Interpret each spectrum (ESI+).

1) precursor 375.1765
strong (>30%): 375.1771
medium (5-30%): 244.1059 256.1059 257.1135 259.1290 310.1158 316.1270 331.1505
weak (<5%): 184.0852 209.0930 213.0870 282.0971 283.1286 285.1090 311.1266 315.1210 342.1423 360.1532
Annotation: Ion C16H27N2O8+, likely [M+H]+ of C16H26N2O8; structure open. Confidence 0.88. Observed at 90 s.

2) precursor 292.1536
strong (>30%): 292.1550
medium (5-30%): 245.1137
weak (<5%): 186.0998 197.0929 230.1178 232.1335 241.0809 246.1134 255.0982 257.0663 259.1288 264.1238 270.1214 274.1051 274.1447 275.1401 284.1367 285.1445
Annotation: Neutral losses: C2H4O2 to 232.1335. Tentative composition C16H22NO4+. Observed at 110 s.

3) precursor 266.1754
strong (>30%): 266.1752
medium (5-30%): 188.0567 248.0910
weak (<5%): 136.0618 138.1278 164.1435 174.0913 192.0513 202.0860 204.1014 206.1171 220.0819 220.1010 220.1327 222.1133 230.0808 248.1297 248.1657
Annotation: Neutral losses: H2O to 248.1657, C2H6O to 220.1327. Tentative composition C15H24NO3+. Observed at 118 s.

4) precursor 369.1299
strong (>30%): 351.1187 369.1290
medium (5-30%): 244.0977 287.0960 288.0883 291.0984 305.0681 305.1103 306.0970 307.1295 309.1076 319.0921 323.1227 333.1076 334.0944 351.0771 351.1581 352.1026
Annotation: Neutral losses: NH3 to 352.1026, H2O to 351.1187. Ion formula C16H21N2O8+; adduct and structure open. A better scan would help confirm this. Confidence 0.90. Observed at 105 s.

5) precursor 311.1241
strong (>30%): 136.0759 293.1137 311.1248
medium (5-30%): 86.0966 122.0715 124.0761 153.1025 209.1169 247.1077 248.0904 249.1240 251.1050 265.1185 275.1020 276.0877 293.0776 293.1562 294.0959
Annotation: Neutral losses: H2O to 293.1137, 2 H2O to 275.1020, CH2O2 to 265.1185, CH2O2 + H2O to 247.1077. Ion C14H19N2O6+, likely [M+H]+ of C14H18N2O6; structure open. Confidence 0.73. Observed at 106 s.

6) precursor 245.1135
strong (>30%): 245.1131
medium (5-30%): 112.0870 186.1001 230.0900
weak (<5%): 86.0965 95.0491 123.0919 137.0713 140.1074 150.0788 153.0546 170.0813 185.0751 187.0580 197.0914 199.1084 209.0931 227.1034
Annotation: Neutral losses: 2 H2O to 209.0931. Likely palythine, COC1C(=N)CC(O)(CO)CC1=NCC(=O)O or a close isomer (C10H16N2O5, [M+H]+). Class: Carboxylic acids and derivatives. Confidence 0.71. Observed at 107 s.
Possible structures for C10H16N2O5 [M+H]+ (probability): palythine, COC1C(=N)CC(O)(CO)CC1=NCC(=O)O, p=0.41; none of these, p=0.59

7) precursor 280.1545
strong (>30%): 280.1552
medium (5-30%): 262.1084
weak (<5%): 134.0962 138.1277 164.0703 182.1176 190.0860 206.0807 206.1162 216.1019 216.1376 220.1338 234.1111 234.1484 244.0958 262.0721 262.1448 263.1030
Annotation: Neutral losses: H2O to 262.1448, CH2O2 to 234.1484, C2H4O2 to 220.1338, C6H10O4 to 134.0962. Tentative composition C15H22NO4+. Confidence 0.80. Observed at 119 s.

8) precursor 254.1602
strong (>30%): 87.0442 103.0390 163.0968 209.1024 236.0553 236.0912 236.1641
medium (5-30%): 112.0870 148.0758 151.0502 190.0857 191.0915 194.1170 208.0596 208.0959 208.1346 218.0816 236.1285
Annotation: Neutral losses: C2H7N to 209.1024, C3H9NO2 to 163.0968. Ion C10H24NO6+, likely [M+NH4]+ of C10H20O6; structure open. Observed at 107 s.

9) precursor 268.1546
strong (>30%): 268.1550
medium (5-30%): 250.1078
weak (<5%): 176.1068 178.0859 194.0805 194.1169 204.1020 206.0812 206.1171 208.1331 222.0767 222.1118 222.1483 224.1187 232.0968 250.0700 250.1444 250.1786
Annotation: Neutral losses: H2O to 250.1444, CH2O2 to 222.1483, C2H6O to 222.1118, C2H4O2 to 208.1331. Ion formula C14H22NO4+; adduct and structure open. Observed at 122 s.

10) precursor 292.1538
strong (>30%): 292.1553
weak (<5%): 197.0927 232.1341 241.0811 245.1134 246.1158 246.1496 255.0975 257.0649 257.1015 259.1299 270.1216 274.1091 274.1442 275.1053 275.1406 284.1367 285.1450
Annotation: Neutral losses: H2O to 274.1442, CH2O2 to 246.1496. Ion formula C16H22NO4+; adduct and structure open. A better scan would help confirm this. Observed at 98 s.

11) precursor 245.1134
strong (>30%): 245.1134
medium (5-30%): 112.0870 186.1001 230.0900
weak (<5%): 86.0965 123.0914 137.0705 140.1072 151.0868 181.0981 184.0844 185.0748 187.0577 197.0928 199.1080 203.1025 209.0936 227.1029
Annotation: Likely palythine, COC1C(=N)CC(O)(CO)CC1=NCC(=O)O or a close isomer (C10H16N2O5, [M+H]+). Class: Carboxylic acids and derivatives. Confidence 0.71. Observed at 101 s.
Possible structures for C10H16N2O5 [M+H]+ (probability): palythine, COC1C(=N)CC(O)(CO)CC1=NCC(=O)O, p=0.41; none of these, p=0.59

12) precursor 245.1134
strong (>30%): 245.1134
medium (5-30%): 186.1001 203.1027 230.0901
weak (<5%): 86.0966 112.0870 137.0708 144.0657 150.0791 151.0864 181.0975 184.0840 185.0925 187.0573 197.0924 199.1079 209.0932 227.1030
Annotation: Neutral losses: 2 H2O to 209.0932, C2H2O to 203.1027, C2H4O2 to 185.0925, CH2O2 + H2O to 181.0975. Likely palythine, COC1C(=N)CC(O)(CO)CC1=NCC(=O)O (C10H16N2O5, [M+H]+). Class: Carboxylic acids and derivatives. Confidence 0.82. Observed at 95 s.
Possible structures for C10H16N2O5 [M+H]+ (probability): palythine, COC1C(=N)CC(O)(CO)CC1=NCC(=O)O, p=0.82; none of these, p=0.18

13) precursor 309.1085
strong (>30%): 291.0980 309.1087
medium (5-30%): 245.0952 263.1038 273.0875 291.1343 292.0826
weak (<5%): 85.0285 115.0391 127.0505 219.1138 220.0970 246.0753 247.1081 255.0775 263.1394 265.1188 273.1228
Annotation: Neutral losses: NH3 to 292.0826, H2O to 291.0980, 2 H2O to 273.0875, CH2O2 to 263.1038. Ion C14H17N2O6+, likely [M+H]+ of C14H16N2O6; structure open. Confidence 0.87. Observed at 94 s.

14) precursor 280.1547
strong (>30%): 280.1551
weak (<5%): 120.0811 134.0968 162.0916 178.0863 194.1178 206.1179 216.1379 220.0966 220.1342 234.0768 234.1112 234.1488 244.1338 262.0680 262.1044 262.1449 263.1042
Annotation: Neutral losses: H2O to 262.1449, CH2O2 to 234.1488, C2H4O2 to 220.1342, CH2O2 + H2O to 216.1379. Tentative composition C15H22NO4+. Confidence 0.81. Observed at 90 s.

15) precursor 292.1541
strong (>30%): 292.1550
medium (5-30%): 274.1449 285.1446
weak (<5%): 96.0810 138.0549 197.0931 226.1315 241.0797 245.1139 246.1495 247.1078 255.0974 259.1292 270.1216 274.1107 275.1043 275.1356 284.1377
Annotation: Neutral losses: CH2O2 to 246.1495. Tentative composition C16H22NO4+. Observed at 116 s.

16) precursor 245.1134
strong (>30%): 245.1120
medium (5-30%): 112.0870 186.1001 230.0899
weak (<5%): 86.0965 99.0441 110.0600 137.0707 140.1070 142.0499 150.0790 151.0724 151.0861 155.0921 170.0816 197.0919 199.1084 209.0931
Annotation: Neutral losses: 2 H2O to 209.0931. Likely palythine, COC1C(=N)CC(O)(CO)CC1=NCC(=O)O or a close isomer (C10H16N2O5, [M+H]+). Class: Carboxylic acids and derivatives. Confidence 0.71. Observed at 120 s.
Possible structures for C10H16N2O5 [M+H]+ (probability): palythine, COC1C(=N)CC(O)(CO)CC1=NCC(=O)O, p=0.41; none of these, p=0.59

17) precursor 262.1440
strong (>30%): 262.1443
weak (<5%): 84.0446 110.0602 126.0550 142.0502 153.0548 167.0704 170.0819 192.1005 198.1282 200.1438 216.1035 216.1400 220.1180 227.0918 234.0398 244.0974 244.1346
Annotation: Neutral losses: H2O to 244.1346, CH2O2 + H2O to 198.1282. Ion formula C15H20NO3+; adduct and structure open. Confidence 0.97. Observed at 118 s.

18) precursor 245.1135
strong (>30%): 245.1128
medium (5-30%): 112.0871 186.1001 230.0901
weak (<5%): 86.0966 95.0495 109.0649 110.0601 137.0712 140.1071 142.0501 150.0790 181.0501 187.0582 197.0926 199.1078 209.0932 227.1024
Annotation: Neutral losses: 2 H2O to 209.0932, CH2O2 to 199.1078. Likely palythine, COC1C(=N)CC(O)(CO)CC1=NCC(=O)O or a close isomer (C10H16N2O5, [M+H]+). Class: Carboxylic acids and derivatives. Confidence 0.71. Observed at 114 s.
Possible structures for C10H16N2O5 [M+H]+ (probability): palythine, COC1C(=N)CC(O)(CO)CC1=NCC(=O)O, p=0.41; none of these, p=0.59

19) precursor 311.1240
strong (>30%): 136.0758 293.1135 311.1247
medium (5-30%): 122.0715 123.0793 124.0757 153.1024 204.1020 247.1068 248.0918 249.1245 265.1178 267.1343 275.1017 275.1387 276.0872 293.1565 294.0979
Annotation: Neutral losses: NH3 to 294.0979, H2O to 293.1135, H2O + NH3 to 276.0872, CH2O2 to 265.1178. Ion C14H19N2O6+, likely [M+H]+ of C14H18N2O6; structure open. Confidence 0.74. Observed at 120 s.

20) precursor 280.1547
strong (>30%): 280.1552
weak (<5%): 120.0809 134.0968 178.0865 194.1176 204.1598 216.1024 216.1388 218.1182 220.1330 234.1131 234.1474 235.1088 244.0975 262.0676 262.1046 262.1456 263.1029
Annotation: Neutral losses: C2H6O to 234.1131, C2H4O2 to 220.1330, CH2O2 + H2O to 216.1388, C6H10O4 to 134.0968. Ion formula C15H22NO4+; adduct and structure open. Confidence 0.95. Observed at 99 s.

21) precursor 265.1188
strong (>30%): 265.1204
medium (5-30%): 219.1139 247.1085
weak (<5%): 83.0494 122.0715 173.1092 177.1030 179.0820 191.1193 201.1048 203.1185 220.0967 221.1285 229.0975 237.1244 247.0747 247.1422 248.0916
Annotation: Neutral losses: H2O to 247.1085, 2 H2O to 229.0975, CO2 to 221.1285, CH2O2 to 219.1139. Low-mass fragments fit 83.0494 C5H7O+. Ranked ion formulas (unconfirmed): C13H17N2O4+, score 0.93. The first would be C13H16N2O4 as [M+H]+. Observed at 95 s.

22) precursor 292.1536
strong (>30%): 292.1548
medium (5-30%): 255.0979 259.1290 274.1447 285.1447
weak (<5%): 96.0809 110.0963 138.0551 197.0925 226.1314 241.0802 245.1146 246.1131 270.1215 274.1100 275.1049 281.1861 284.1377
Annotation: Tentative composition C16H22NO4+. Observed at 122 s.

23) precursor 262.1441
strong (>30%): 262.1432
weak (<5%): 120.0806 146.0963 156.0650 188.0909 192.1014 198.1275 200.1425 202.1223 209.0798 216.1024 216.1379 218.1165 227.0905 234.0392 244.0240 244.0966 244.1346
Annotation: Neutral losses: H2O to 244.1346, CH2O2 to 216.1379, C2H6O to 216.1024, C2H4O2 to 202.1223. Ion C15H20NO3+, likely [M+H]+ of C15H19NO3; structure open. Confidence 0.70. Observed at 103 s.

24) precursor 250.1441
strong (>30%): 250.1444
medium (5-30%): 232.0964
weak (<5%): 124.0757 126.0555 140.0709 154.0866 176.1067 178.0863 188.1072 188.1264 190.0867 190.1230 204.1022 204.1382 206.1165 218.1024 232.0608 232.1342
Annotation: Neutral losses: H2O to 232.1342, CH2O2 to 204.1382, C2H6O to 204.1022, C2H4O2 to 190.1230. Ion formula C14H20NO3+; adduct and structure open. Confidence 1.00. Observed at 93 s.

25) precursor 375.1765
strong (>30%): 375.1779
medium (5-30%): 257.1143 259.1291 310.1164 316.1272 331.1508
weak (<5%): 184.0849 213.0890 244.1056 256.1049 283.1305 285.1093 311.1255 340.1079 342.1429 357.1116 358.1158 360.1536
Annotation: Ion C16H27N2O8+, likely [M+H]+ of C16H26N2O8; structure open. Confidence 0.85. Observed at 97 s.

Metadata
Source given for the study: environmental samples
MS platform: Q Exactive
Preparation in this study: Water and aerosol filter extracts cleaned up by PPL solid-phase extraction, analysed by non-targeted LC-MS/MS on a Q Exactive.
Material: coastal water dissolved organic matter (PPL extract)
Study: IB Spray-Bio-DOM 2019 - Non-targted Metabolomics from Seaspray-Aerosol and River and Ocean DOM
